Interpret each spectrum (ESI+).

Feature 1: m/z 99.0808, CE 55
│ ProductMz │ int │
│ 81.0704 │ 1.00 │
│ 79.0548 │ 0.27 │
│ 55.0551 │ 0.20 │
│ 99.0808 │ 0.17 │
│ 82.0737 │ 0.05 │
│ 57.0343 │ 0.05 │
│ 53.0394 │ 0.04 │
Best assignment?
Likely formula C6H10O ([M+H]+, ion C6H11O+). Confidence 0.79. RT 4.6 min.
Structure candidates for C6H10O [M+H]+, most likely first: 0.25 Cyclohexanone, O=C1CCCCC1; 0.08 3-methylcyclopentanone, CC1CCC(=O)C1; 0.07 4-hexen-3-one, CC=CC(=O)CC; 0.60 not listed
Peak assignments: 99.0808 = C6H11O+ (precursor); 81.0704 = C6H9+ (H2O lost); 57.0343 = C3H5O+ (C3H6 lost); 55.0551 = C4H7+ (C2H4O lost)

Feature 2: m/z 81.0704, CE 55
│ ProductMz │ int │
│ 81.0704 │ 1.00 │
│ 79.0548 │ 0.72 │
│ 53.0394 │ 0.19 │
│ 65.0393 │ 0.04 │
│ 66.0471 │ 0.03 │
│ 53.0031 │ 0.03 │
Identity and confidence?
Losses from the precursor: C2H4 to 53.0394. Fragments with one fitting formula: 79.0548 C6H7+. No formula scored well. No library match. RT 4.6 min.

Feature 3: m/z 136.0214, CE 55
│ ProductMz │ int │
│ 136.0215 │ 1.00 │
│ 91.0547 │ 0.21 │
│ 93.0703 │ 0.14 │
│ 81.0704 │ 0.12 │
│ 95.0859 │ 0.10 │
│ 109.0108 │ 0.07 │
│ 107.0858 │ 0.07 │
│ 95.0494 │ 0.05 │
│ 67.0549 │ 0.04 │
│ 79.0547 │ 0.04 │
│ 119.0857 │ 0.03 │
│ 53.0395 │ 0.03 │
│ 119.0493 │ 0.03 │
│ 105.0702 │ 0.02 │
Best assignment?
Ion formula probably C7H6NS+. RT 4.7 min.

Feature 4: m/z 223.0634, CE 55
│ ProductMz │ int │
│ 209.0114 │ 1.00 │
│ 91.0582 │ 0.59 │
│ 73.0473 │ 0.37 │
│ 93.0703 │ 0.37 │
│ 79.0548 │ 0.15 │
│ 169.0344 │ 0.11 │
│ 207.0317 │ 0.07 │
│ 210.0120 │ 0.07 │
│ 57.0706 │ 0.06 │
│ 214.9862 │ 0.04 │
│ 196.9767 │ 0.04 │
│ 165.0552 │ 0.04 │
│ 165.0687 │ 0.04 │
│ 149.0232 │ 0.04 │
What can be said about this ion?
Fragments with one fitting formula: 93.0703 C7H9+, 79.0548 C6H7+. No formula scored well. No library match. RT 4.7 min.

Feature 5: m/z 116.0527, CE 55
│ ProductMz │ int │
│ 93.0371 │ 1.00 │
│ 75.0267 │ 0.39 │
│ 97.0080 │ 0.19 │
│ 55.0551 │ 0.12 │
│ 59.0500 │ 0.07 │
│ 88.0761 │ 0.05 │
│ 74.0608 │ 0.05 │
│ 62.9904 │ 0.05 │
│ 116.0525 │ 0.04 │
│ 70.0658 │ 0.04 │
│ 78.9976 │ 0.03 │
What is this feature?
Ion formula probably C5H10NS+. Some main peaks are unassigned, so the spectrum may be mixed. RT 4.7 min.

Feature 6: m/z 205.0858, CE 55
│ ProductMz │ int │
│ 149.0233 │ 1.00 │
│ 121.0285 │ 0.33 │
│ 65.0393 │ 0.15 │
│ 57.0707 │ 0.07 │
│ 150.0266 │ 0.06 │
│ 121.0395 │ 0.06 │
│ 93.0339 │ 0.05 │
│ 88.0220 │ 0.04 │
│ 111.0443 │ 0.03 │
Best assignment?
[M+H-H2O]+ of C12H14O4; probably Monobutyl phthalate, CCCCOC(=O)c1ccccc1C(=O)O or a near isomer. Confidence 0.87. RT 4.7 min.
Structure candidates for C12H14O4 [M+H-H2O]+, most likely first: 0.35 Monobutyl phthalate, CCCCOC(=O)c1ccccc1C(=O)O; 0.65 not listed
Peak assignments: 149.0233 = C8H5O3+ (C4H8 lost); 121.0285 = C7H5O2+ (C5H8O lost); 93.0339 = C6H5O+; 65.0393 = C5H5+; 57.0707 = C4H9+

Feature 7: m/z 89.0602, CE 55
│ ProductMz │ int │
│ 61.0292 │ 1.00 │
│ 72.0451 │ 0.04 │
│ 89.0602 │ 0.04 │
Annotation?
Likely formula C4H8O2 ([M+H]+, ion C4H9O2+). Confidence 0.76. RT 4.7 min.
Structure candidates for C4H8O2 [M+H]+, most likely first: 0.41 Ethyl acetate, CCOC(C)=O; 0.05 2-methoxy-3-methyloxirane, COC1OC1C; 0.04 2-methyloxetan-2-ol, CC1(O)CCO1; 0.50 not listed
Peak assignments: 89.0602 = C4H9O2+ (precursor); 61.0292 = C2H5O2+ (C2H4 lost)

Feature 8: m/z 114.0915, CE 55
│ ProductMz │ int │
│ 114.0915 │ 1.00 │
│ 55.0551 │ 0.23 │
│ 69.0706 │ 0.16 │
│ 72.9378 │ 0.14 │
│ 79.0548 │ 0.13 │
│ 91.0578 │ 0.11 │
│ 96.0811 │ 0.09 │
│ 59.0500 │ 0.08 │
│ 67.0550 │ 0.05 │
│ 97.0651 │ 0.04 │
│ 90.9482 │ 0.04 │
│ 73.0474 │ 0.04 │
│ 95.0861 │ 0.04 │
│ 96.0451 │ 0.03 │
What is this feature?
Likely formula C6H11NO ([M+H]+, ion C6H12NO+). Confidence 0.84. RT 4.8 min.
Structure candidates for C6H11NO [M+H]+, most likely first: 0.42 Caprolactam, OC1=NCCCCC1; 0.58 not listed
Peak assignments: 114.0915 = C6H12NO+ (precursor); 97.0651 = C6H9O+ (NH3 lost); 96.0811 = C6H10N+ (H2O lost); 79.0548 = C6H7+ (H2O + NH3 lost); 69.0706 = C5H9+ (CH3NO lost); 67.0550 = C5H7+ (CH5NO lost); 59.0500 = C3H7O+ (C3H5N lost); 55.0551 = C4H7+ (C2H5NO lost)

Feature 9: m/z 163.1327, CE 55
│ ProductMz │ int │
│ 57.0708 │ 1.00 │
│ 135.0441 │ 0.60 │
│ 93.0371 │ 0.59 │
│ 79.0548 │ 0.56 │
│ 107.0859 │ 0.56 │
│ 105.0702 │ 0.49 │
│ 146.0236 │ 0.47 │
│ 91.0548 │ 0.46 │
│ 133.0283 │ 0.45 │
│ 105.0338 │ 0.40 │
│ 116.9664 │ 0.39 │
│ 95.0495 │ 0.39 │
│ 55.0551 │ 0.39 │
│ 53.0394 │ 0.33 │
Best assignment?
Likely formula C8H18O3 ([M+H]+, ion C8H19O3+). Some main peaks are unassigned, so the spectrum may be mixed. RT 4.8 min.

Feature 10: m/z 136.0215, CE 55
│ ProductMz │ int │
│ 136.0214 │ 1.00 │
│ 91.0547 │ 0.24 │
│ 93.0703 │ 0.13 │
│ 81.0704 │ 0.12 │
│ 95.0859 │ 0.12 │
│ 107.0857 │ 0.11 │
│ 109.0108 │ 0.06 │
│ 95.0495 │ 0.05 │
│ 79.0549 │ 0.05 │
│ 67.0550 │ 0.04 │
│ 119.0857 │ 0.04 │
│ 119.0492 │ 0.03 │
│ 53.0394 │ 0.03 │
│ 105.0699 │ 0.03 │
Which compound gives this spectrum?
Ion formula probably C7H6NS+. RT 4.8 min.

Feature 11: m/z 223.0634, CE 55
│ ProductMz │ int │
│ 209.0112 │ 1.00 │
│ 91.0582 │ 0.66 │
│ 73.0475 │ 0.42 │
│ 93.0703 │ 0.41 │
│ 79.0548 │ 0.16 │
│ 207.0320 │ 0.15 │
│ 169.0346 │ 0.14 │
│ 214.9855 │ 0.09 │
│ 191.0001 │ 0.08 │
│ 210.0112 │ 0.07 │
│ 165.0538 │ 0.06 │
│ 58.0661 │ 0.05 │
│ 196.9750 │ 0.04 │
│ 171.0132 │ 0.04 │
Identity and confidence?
Fragments with one fitting formula: 93.0703 C7H9+, 79.0548 C6H7+. No formula scored well. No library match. RT 4.8 min.

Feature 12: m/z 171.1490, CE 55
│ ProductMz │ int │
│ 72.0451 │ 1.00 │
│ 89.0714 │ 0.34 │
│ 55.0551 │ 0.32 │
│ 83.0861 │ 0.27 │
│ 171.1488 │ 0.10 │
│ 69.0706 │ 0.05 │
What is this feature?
Likely formula C9H18N2O ([M+H]+, ion C9H19N2O+). Confidence 0.88. RT 4.8 min.
Structure candidates for C9H18N2O [M+H]+, most likely first: 0.27 3-Cyclohexyl-1,1-dimethylurea, CN(C)C(=O)NC1CCCCC1; 0.73 not listed
Peak assignments: 171.1488 = C9H19N2O+ (precursor); 89.0714 = C3H9N2O+ (C6H10 lost); 83.0861 = C6H11+ (C3H8N2O lost); 72.0451 = C3H6NO+ (C6H13N lost); 69.0706 = C5H9+; 55.0551 = C4H7+

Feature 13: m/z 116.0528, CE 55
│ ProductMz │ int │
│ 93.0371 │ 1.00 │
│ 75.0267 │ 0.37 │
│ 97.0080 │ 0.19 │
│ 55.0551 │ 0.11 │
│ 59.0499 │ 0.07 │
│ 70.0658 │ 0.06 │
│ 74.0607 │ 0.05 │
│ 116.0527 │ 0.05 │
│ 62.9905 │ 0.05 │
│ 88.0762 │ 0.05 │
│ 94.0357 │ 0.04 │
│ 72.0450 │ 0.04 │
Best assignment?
Ion formula probably C5H10NS+. Some main peaks are unassigned, so the spectrum may be mixed. RT 4.8 min.

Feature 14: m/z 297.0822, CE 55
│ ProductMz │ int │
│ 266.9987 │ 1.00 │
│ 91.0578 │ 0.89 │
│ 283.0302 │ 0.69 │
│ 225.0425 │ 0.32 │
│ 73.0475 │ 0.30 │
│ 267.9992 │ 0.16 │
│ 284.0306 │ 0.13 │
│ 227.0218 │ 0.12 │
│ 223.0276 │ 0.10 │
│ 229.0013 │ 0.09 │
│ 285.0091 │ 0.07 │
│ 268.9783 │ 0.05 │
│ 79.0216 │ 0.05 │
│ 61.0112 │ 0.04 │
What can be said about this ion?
Likely siloxane background ion. Confidence 0.95. RT 4.9 min.

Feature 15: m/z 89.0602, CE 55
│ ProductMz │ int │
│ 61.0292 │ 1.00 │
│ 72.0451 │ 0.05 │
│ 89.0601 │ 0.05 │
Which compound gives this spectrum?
Likely formula C4H8O2 ([M+H]+, ion C4H9O2+). Confidence 0.76. RT 4.9 min.
Structure candidates for C4H8O2 [M+H]+, most likely first: 0.41 Ethyl acetate, CCOC(C)=O; 0.05 2-methoxy-3-methyloxirane, COC1OC1C; 0.04 2-methyloxetan-2-ol, CC1(O)CCO1; 0.50 not listed
Peak assignments: 89.0601 = C4H9O2+ (precursor); 61.0292 = C2H5O2+ (C2H4 lost)

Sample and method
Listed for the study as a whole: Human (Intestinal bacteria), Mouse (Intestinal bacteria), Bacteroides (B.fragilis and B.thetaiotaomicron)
MS platform: Thermo Q-Exactive HF
This injection: time: 24 h; method: Fmoc-derivatization-LC-HRMS; treatment: 13C-labelled inulin tracer; material: microbial cells; sample source: Human feces
Title: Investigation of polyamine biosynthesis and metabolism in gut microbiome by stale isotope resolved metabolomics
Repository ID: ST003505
